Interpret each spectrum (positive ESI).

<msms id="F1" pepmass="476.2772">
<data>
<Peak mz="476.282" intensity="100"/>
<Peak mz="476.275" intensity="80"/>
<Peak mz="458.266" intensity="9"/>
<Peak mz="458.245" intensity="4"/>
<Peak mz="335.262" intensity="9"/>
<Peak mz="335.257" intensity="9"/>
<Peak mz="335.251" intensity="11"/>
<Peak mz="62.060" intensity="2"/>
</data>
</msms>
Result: Tentative composition C23H43NO7P+. (p = 0.51). Elutes at 2.0 min.
Peak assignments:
62.060 C2H8NO+
335.257 C21H35O3+
458.266 C23H41NO6P+
476.275 C23H43NO7P+ precursor
476.282 C23H43NO7P+ precursor

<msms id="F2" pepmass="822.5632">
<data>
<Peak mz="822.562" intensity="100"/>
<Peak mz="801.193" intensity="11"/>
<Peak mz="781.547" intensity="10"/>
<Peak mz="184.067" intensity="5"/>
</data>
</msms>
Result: Tentative composition C46H81NO9P+. Elutes at 7.3 min.

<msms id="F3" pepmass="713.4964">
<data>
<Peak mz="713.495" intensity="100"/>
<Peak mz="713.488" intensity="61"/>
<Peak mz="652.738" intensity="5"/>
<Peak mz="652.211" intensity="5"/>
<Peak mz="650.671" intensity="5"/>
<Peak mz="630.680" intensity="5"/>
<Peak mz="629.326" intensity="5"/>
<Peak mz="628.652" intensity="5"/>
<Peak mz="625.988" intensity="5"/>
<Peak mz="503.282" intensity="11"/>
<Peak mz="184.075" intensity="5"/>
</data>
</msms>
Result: Tentative composition C37H75KN2O6P+. This ion alone may not settle the call. Elutes at 7.5 min.

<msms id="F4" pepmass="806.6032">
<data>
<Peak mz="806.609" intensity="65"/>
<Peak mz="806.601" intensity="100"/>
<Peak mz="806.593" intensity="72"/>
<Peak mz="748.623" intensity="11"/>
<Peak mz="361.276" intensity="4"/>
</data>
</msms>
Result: Tentative composition C47H85NO7P+. This scan alone may not settle the call. Elutes at 13.8 min.

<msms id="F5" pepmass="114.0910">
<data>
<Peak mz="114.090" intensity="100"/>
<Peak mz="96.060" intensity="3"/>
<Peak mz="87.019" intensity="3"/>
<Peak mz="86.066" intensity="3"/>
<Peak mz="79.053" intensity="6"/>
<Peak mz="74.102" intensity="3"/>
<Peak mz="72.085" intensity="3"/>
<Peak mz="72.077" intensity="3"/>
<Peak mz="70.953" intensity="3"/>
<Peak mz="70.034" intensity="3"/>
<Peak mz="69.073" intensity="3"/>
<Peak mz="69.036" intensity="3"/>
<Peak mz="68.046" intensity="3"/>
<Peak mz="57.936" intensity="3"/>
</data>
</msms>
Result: Likely formula C6H11NO ([M+H]+, ion C6H12NO+). Elutes at 17.6 min.

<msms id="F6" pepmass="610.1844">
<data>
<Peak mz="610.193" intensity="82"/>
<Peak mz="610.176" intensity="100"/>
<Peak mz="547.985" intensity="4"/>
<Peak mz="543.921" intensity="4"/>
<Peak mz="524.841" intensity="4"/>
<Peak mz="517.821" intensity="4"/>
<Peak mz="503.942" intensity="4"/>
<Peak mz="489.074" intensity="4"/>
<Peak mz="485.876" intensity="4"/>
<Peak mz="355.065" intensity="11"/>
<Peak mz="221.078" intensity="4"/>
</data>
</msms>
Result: Likely siloxane background ion. This scan alone may not settle the call. (p = 0.84). Elutes at 18.2 min.

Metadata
Organism: Homo sapiens
Preparation in this study: Plasma lipid extraction; UPLC (ACQUITY H-Class) coupled to TripleTOF 5600 mass spectrometer.
Run details: material: plasma
Dataset: Comparable plasma lipid changes in patients with high-grade cervical intraepithelial neoplasia and patients with cervical cancer
Keywords: Cervical cancer, Lipid metabolism
